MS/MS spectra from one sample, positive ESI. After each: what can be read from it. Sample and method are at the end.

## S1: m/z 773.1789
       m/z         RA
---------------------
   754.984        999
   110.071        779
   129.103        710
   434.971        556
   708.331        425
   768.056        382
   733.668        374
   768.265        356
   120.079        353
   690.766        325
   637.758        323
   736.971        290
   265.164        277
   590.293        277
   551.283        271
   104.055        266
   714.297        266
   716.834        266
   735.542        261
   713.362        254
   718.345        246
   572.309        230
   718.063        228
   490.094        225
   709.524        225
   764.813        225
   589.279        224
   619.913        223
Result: Small ions: 129.103 C6H13N2O+. The spectrum may be mixed. Observed at 14.3 min. CE 15.

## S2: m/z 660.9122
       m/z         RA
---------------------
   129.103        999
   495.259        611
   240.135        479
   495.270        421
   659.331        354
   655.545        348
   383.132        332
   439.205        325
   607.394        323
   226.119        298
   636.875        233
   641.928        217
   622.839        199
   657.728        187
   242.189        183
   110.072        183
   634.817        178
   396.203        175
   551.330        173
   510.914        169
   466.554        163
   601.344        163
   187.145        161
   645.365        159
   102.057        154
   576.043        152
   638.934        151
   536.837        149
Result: Small ions: 129.103 C6H13N2O+, 110.072 C5H8N3+. Commonly read as 110.072 (histidine immonium), though other structures fit. The spectrum may be mixed. Observed at 15.0 min. CE 15.

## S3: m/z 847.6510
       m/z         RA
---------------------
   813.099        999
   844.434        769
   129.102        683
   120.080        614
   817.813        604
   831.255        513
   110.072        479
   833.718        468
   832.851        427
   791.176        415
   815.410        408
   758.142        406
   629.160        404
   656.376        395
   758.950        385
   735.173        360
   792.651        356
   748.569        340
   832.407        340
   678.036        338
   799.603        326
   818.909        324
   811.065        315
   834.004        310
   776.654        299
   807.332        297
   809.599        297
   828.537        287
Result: Small ions: 110.072 C5H8N3+. Commonly read as 110.072 (histidine immonium), though other structures fit. The spectrum may be mixed. Observed at 14.6 min. CE 15.

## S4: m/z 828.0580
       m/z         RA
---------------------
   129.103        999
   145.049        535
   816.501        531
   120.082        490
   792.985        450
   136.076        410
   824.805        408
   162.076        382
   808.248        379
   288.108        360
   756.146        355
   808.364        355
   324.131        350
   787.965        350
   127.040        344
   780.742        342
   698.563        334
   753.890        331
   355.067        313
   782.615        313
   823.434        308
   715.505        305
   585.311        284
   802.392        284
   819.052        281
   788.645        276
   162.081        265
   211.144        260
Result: Small ions: 136.076 C8H10NO+, 129.103 C6H13N2O+. Commonly read as 136.076 (tyrosine immonium), though other structures fit. The spectrum may be mixed. Observed at 15.2 min. CE 15.

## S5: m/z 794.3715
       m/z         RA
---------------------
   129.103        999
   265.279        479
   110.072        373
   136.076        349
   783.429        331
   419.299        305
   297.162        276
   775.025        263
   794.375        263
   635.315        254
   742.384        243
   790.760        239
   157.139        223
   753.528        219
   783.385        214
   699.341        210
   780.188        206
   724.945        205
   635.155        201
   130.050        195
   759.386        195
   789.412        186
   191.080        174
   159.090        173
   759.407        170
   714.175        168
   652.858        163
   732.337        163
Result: Small ions: 136.076 C8H10NO+, 130.050 C5H8NO3+. Commonly read as 136.076 (tyrosine immonium), though other structures fit. The spectrum may be mixed. Observed at 14.9 min. CE 15.

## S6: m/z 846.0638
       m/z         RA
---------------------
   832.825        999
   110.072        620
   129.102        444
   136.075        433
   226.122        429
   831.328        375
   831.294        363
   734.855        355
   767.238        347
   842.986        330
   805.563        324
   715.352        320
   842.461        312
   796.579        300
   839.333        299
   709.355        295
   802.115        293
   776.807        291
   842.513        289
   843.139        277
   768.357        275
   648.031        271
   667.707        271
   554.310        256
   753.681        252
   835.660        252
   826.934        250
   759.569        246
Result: Small ions: 110.072 C5H8N3+. Commonly read as 110.072 (histidine immonium), though other structures fit. The spectrum may be mixed. Observed at 14.2 min. CE 15.

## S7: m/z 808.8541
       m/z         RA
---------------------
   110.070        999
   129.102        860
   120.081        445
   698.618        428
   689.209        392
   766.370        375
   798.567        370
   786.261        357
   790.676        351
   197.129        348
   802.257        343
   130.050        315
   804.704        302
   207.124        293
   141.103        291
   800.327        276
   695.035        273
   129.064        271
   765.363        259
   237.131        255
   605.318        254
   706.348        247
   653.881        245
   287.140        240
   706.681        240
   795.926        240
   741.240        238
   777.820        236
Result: Small ions: 141.103 C7H13N2O+, 130.050 C5H8NO3+, 120.081 C8H10N+. Commonly read as 120.081 (phenylalanine immonium), though other structures fit. The spectrum may be mixed. Observed at 14.3 min. CE 15.

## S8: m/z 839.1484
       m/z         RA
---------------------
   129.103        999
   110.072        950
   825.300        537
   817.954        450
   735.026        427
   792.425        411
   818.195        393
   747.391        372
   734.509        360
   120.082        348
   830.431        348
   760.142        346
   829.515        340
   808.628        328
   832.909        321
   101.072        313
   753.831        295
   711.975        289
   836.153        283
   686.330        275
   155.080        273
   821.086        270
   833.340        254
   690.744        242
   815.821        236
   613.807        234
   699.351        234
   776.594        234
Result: Small ions: 129.103 C6H13N2O+, 120.082 C8H10N+, 101.072 C4H9N2O+. Commonly read as 120.082 (phenylalanine immonium), though other structures fit. The spectrum may be mixed. Observed at 14.4 min. CE 15.

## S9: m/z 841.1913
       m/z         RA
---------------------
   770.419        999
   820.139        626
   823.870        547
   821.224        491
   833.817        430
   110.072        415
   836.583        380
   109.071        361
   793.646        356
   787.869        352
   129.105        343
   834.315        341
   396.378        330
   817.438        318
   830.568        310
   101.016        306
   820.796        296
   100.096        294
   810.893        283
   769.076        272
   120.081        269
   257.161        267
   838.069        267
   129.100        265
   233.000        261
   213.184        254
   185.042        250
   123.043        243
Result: Small ions: 120.081 C8H10N+. Commonly read as 120.081 (phenylalanine immonium), though other structures fit. The spectrum may be mixed. Observed at 14.4 min. CE 15.

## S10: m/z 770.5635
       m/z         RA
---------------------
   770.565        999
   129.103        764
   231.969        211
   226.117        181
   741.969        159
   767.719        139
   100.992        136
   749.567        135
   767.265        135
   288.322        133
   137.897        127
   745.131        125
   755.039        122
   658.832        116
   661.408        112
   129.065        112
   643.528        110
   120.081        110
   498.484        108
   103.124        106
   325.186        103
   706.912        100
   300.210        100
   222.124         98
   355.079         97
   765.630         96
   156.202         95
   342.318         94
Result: Likely multiply charged ion. Another ion of the same compound would help confirm this. The spectrum may be mixed. Observed at 15.1 min. CE 15.

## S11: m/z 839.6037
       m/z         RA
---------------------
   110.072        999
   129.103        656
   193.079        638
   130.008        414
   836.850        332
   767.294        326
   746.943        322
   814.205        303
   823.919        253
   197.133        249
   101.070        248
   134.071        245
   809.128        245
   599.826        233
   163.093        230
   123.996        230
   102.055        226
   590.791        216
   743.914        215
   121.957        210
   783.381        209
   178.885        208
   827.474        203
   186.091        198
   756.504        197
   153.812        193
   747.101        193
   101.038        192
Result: Small ions: 134.071 C7H8N3+, 129.103 C6H13N2O+, 102.055 C4H8NO2+. The spectrum may be mixed. Observed at 14.1 min. CE 15.

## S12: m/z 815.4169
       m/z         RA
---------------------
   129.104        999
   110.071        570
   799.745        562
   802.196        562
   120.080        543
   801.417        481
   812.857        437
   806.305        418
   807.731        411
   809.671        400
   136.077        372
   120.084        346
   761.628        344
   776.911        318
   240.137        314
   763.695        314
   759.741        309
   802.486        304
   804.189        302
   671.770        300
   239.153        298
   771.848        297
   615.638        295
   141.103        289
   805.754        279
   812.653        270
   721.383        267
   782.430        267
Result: Small ions: 141.103 C7H13N2O+, 136.077 C8H10NO+, 110.071 C5H8N3+. Commonly read as 136.077 (tyrosine immonium), 110.071 (histidine immonium), though other structures fit. The spectrum may be mixed. Observed at 14.4 min. CE 15.

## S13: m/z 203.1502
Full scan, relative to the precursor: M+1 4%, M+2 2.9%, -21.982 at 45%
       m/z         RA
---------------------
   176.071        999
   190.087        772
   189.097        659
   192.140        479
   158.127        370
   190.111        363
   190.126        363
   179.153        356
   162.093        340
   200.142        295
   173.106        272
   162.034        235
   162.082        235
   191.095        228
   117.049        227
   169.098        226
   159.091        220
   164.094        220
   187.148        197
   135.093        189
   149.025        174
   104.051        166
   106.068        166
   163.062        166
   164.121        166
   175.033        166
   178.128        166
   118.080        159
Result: No annotation. Observed at 18.1 min. CE 15.

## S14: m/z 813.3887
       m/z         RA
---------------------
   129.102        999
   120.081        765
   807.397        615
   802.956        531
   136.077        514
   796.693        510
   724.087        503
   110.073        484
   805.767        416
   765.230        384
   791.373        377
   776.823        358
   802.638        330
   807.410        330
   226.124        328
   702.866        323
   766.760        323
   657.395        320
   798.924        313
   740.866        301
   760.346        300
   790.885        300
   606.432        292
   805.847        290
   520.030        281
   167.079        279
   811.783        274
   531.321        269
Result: Small ions: 136.077 C8H10NO+, 120.081 C8H10N+. Commonly read as 136.077 (tyrosine immonium), 120.081 (phenylalanine immonium), though other structures fit. The spectrum may be mixed. Observed at 14.6 min. CE 15.

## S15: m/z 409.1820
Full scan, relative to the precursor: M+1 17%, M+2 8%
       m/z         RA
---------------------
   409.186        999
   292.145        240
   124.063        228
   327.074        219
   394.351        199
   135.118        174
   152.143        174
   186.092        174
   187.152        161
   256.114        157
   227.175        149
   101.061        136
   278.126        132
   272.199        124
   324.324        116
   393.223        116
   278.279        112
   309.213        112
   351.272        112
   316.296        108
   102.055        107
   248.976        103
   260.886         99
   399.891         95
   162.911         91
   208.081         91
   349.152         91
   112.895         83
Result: Small ions: 152.143 C10H18N+, 135.118 C10H15+, 102.055 C4H8NO2+. Observed at 22.2 min. CE 15.

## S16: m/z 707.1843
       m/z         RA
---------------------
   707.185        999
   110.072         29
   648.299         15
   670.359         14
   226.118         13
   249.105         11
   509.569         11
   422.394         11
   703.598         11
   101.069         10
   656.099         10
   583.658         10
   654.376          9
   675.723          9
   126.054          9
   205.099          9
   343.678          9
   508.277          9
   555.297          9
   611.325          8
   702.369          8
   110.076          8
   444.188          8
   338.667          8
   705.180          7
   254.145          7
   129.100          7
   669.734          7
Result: Small ions: 110.072 C5H8N3+. Commonly read as 110.072 (histidine immonium), though other structures fit. The spectrum may be mixed. Observed at 14.4 min. CE 15.

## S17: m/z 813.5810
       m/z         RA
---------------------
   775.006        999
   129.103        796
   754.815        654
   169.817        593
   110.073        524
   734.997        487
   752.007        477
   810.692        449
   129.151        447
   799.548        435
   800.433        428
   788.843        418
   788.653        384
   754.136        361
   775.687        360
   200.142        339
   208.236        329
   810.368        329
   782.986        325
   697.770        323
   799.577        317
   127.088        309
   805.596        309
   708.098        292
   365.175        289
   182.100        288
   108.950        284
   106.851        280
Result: Unassigned. The spectrum may be mixed. Observed at 14.2 min. CE 15.

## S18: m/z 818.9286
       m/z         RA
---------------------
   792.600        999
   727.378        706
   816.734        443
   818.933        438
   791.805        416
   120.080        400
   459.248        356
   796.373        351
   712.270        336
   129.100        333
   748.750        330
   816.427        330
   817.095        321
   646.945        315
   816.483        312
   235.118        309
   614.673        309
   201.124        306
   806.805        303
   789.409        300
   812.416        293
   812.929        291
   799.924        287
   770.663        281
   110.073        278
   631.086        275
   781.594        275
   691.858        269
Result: Small ions: 120.080 C8H10N+. Commonly read as 120.080 (phenylalanine immonium), though other structures fit. The spectrum may be mixed. Observed at 15.1 min. CE 15.

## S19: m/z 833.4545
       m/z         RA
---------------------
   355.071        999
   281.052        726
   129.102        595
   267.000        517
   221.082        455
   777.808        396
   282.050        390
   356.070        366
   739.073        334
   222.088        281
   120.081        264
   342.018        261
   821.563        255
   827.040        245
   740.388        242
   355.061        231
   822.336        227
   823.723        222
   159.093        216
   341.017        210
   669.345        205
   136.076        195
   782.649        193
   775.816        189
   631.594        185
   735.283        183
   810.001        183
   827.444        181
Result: Small ions: 136.076 C8H10NO+, 120.081 C8H10N+. Commonly read as 136.076 (tyrosine immonium), 120.081 (phenylalanine immonium), though other structures fit. The spectrum may be mixed. Observed at 14.7 min. CE 15.

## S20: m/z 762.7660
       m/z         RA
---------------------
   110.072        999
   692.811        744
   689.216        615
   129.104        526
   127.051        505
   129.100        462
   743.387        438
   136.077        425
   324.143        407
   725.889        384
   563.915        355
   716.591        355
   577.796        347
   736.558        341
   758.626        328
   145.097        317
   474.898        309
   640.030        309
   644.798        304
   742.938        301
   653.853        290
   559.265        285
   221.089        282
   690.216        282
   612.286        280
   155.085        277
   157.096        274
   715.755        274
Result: Small ions: 145.097 C6H13N2O2+, 136.077 C8H10NO+. Commonly read as 136.077 (tyrosine immonium), though other structures fit. The spectrum may be mixed. Observed at 14.1 min. CE 15.

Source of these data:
Acquired on: Waters SYNAPT G2-S
